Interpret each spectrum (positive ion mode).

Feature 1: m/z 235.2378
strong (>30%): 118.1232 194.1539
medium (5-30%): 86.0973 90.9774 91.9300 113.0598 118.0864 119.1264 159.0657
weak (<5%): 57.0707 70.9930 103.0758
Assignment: The ion at 118.1232 would be the monomer if this is a proton-bound dimer. Low-mass fragments fit 118.1232 C6H16NO+. RT 11.6 min.

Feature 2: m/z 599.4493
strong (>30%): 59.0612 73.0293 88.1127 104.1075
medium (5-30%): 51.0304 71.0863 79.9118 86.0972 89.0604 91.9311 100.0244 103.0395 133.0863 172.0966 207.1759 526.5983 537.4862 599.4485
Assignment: Formula candidates: C29H63N2O10+ (76% of fragment height). Under C29H63N2O10+: fragment formulas: 207.1759 C14H23O+, 172.0966 C8H14NO3+, 133.0863 C6H13O3+, 104.1075 C5H14NO+, 103.0395 C4H7O3+, 89.0604 C4H9O2+, 88.1127 C5H14N+, 86.0972 C5H12N+, 73.0293 C3H5O2+, 71.0863 C5H11+, 59.0612 C2H7N2+. RT 5.0 min.

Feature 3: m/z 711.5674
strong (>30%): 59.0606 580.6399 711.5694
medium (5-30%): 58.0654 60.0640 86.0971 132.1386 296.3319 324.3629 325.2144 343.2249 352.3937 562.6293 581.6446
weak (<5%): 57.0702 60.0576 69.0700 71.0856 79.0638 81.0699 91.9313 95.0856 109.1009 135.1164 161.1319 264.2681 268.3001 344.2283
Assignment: Ion formula probably C47H76NaO3+. This scan alone may not settle the call. Some main peaks are unassigned, so the spectrum may be mixed. RT 15.0 min.

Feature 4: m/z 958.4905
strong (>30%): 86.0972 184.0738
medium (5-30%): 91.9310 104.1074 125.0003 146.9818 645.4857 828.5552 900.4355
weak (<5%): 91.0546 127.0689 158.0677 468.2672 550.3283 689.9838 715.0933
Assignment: Low-mass fragments fit 104.1074 C5H14NO+, 86.0972 C5H12N+. RT 12.0 min.

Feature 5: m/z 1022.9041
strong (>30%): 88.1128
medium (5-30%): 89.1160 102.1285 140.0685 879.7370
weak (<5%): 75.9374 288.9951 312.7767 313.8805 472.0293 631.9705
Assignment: Low-mass fragments fit 102.1285 C6H16N+, 88.1128 C5H14N+. RT 16.5 min.

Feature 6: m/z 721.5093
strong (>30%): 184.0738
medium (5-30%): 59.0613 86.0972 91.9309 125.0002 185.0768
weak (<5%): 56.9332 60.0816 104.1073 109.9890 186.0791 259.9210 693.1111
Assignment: Low-mass fragments fit 86.0972 C5H12N+, 59.0613 C2H7N2+. RT 11.5 min.

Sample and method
Sample origin: Homo sapiens
Instrument: Q-Exactive
Preparation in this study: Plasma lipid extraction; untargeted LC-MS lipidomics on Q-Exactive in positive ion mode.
Method: positive mode LC-MS, Q-Exactive
Material: plasma
Clinical group: normal control
Study: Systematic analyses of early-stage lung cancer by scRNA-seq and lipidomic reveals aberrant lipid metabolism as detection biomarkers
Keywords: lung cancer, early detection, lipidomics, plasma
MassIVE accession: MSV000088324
